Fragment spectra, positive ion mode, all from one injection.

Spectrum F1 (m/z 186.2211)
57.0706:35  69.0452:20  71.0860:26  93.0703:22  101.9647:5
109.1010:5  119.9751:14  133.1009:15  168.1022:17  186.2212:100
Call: Peaks explained: 71.0860 C5H11+, 57.0706 C4H9+. Composition C12H28N+; not identified further. Retention 10.1 min.

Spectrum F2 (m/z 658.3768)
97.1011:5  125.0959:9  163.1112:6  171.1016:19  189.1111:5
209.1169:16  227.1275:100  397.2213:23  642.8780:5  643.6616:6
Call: Fragments: 397.2213 C21H33O7+, 227.1275 C12H19O4+, 171.1016 C9H15O3+. C33H56NO12+; most likely C33H52O12 as [M+NH4]+. No structure assigned. Retention 9.7 min.

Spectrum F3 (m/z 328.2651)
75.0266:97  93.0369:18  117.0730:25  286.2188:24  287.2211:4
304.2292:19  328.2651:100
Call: Mass differences fit C3H6 to 286.2188. Ranked ion formulas (unconfirmed): C19H38NOS+ (70% of fragment height). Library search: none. Retention 10.0 min.

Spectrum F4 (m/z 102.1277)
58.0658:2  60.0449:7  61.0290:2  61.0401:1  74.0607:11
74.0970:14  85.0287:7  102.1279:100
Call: Mass differences fit C2H4 to 74.0970. Composition C6H16N+; not identified further. This scan alone may not settle the call. Retention 9.9 min.

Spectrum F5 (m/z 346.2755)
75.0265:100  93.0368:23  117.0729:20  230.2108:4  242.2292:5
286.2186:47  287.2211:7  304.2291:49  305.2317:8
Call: Mass differences fit C3H6 to 304.2291. Ranked ion formulas (unconfirmed): C19H40NO2S+ (81% of fragment height). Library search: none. Retention 9.8 min.

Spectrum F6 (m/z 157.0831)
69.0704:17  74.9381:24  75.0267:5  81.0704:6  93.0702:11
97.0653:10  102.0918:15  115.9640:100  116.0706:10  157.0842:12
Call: Composition C6H14NaO3+; not identified further. Another ion of the same compound would help confirm this. Much of the strong signal is not assigned to this ion. Retention 10.1 min.

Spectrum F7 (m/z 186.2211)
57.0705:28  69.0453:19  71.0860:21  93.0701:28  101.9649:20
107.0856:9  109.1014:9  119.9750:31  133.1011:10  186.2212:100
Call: Composition C12H28N+; not identified further. Retention 9.7 min.

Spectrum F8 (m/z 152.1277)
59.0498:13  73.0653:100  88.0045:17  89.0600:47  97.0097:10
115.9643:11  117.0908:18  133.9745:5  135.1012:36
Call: Mass differences fit NH3 to 135.1012, H2O + NH3 to 117.0908. Assigned ions: 135.1012 C6H15O3+, 117.0908 C6H13O2+, 89.0600 C4H9O2+, 73.0653 C4H9O+, 59.0498 C3H7O+. [M+NH4]+ of C6H14O3; best candidate, uncertain: 2-(2-Ethoxyethoxy)ethanol, CCOCCOCCO. Retention 10.1 min.
Possible structures for C6H14O3 [M+NH4]+ (probability): 2-(2-Ethoxyethoxy)ethanol, CCOCCOCCO (0.65); not listed (0.35)

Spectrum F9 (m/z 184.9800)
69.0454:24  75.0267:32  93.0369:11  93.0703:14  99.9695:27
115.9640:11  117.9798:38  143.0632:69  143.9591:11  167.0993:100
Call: Formula: undetermined. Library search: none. Retention 9.9 min.

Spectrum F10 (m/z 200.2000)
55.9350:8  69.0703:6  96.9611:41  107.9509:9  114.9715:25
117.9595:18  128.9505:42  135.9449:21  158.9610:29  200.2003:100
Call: C12H26NO+; most likely C12H25NO as [M+H]+. No structure assigned. Much of the strong signal is not assigned to this ion. Retention 9.9 min.

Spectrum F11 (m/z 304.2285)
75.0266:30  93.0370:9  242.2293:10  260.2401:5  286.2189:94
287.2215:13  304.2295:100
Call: Mass differences fit H2O to 286.2189. Ranked ion formulas (unconfirmed): C16H34NO2S+ (79% of fragment height). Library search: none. Retention 10.1 min.

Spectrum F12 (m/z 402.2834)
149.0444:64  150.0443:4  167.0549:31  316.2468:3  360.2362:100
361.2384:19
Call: Likely siloxane background ion. Retention 9.8 min.

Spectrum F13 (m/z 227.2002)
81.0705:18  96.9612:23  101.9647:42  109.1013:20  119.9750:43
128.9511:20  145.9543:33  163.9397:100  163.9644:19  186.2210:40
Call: Fragments: 109.1013 C8H13+, 81.0705 C6H9+. Ion formula probably C14H27O2+. Much of the strong signal is not assigned to this ion. Retention 9.8 min.

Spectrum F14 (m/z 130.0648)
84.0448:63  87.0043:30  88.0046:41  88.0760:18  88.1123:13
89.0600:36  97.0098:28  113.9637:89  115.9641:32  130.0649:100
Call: Ion formula probably C9H8N+. This spectrum alone may not be enough to confirm it. Much of the strong signal is not assigned to this ion. Retention 9.6 min.

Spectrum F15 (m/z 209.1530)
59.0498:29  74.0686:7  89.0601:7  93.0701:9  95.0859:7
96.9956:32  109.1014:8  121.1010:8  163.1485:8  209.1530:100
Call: Mass differences fit CH2O2 to 163.1485. Assigned ions: 163.1485 C12H19+, 109.1014 C8H13+, 93.0701 C7H9+, 59.0498 C3H7O+. Composition C13H21O2+; not identified further. Retention 9.7 min.
Possible structures (probability): CCC1(CC)OC(=O)C2CC=C(C)CC21 as [M+H]+ (0.05); Fresh decan-2-one, CC1CCC(C(C)C)C2(C1)OC(=O)C(C)O2 as [M+H-H2O]+ (0.04); CCCC1(C)C=C2OC(=O)C(C)C2CC1 as [M+H]+ (0.04); CCC1(CC)OC(=O)C2CC(C)=CCC21 as [M+H]+ (0.03); not listed (0.84)

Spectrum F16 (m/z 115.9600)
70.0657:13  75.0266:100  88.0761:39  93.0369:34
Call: Formula: undetermined. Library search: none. Retention 10.0 min.

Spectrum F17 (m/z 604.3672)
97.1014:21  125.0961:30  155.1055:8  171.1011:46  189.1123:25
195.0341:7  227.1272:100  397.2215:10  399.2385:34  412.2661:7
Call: Main product ions: 399.2385 C21H35O7+, 227.1272 C12H19O4+, 189.1123 C9H17O4+, 171.1011 C9H15O3+, 125.0961 C8H13O+, 97.1014 C7H13+. Ion formula probably C30H54NO11+. Retention 9.7 min.

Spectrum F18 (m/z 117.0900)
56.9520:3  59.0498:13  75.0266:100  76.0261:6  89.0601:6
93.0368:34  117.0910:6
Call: Composition C6H13O2+; not identified further. This scan alone may not settle the call. Much of the strong signal is not assigned to this ion. Retention 10.1 min.

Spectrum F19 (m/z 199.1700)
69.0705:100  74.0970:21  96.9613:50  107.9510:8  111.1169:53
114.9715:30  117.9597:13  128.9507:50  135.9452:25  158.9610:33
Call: Main product ions: 111.1169 C8H15+, 69.0705 C5H9+. C12H23O2+; most likely C12H22O2 as [M+H]+. No structure assigned. Much of the strong signal is not assigned to this ion. Retention 10.0 min.

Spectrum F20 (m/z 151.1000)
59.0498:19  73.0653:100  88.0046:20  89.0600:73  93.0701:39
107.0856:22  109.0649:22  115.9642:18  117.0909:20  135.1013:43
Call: Small ions: 107.0856 C8H11+, 93.0701 C7H9+. Formula: undetermined. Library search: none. Retention 10.0 min.

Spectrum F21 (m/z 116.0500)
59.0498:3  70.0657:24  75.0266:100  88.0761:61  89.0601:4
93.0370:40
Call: Formula: undetermined. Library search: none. Retention 10.0 min.

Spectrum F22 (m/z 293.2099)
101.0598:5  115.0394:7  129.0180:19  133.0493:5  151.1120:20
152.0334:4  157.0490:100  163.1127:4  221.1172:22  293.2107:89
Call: Ion formula probably C18H29O3+. This scan alone may not settle the call. Retention 9.9 min.

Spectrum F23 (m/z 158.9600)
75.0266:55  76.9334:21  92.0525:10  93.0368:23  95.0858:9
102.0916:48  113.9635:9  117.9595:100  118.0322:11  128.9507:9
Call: Likely inorganic or metal-containing ion. This scan alone may not settle the call. Retention 9.9 min.

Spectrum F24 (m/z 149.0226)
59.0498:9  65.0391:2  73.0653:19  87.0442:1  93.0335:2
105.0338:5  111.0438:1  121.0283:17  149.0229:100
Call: Mass differences fit CO to 121.0283, CO2 to 105.0338. Assigned ions: 121.0283 C7H5O2+, 105.0338 C7H5O+, 93.0335 C6H5O+, 65.0391 C5H5+. Composition C8H5O3+; not identified further. Retention 9.8 min.

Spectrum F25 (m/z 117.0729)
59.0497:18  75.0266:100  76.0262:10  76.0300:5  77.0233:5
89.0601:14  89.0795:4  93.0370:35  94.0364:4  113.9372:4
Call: Mass differences fit C3H6 to 75.0266. Ion formula probably C6H13S+. This scan alone may not settle the call. Retention 9.9 min.

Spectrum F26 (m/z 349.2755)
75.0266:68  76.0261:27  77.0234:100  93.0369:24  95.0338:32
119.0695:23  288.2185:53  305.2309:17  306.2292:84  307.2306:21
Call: Small ions: 119.0695 C5H11O3+, 77.0234 C2H5O3+. Formula: undetermined. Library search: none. Retention 10.1 min.

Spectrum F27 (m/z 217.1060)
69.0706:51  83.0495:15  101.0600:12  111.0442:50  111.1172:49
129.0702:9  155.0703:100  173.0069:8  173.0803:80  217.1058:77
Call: Main product ions: 173.0803 C8H13O4+, 155.0703 C8H11O3+, 111.0442 C6H7O2+, 69.0706 C5H9+. [M+H]+ of C10H16O5; best candidate, uncertain: Lactone G (AA-DEG), O=C1CCCCC(=O)OCCOCCO1. Retention 10.1 min.
Possible structures (probability): Lactone G (AA-DEG), O=C1CCCCC(=O)OCCOCCO1 as [M+H]+ (0.66); bis(2-hydroxyethyl) hexanedioate, O=C(CCCCC(=O)OCCO)OCCO as [M+H-H2O]+ (0.07); 6-[2-(2-hydroxyethoxy)ethoxy]-6-oxohexanoic acid, O=C(O)CCCCC(=O)OCCOCCO as [M+H-H2O]+ (0.06); not listed (0.21)

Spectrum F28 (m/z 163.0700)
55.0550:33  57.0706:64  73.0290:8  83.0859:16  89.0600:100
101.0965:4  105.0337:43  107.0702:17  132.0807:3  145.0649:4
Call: Small ions: 107.0702 C4H11O3+, 89.0600 C4H9O2+, 73.0290 C3H5O2+. Often a marker: 89.0600 (polyethylene glycol unit); isomers are possible. Formula: undetermined. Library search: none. Retention 10.0 min.

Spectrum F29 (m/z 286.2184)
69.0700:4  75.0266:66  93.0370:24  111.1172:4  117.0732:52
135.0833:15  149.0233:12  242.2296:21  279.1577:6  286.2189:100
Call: Ranked ion formulas (unconfirmed): C16H32NOS+ (60% of fragment height). The first would be C16H31NOS as [M+H]+. Assuming C16H32NOS+: fragments: 135.0833 C6H15OS+, 117.0732 C6H13S+, 111.1172 C8H15+, 93.0370 C3H9OS+, 75.0266 C3H7S+, 69.0700 C5H9+. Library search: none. Retention 9.8 min.

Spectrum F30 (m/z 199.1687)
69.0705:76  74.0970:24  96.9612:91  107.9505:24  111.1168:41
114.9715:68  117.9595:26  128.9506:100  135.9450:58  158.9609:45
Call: Fragment formulas: 111.1168 C8H15+, 69.0705 C5H9+. C12H23O2+; most likely C12H22O2 as [M+H]+. No structure assigned. Much of the strong signal is not assigned to this ion. Retention 9.6 min.

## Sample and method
The study covers: Bacteria, Fungi
MS platform: Q Exactive Plus
Sample: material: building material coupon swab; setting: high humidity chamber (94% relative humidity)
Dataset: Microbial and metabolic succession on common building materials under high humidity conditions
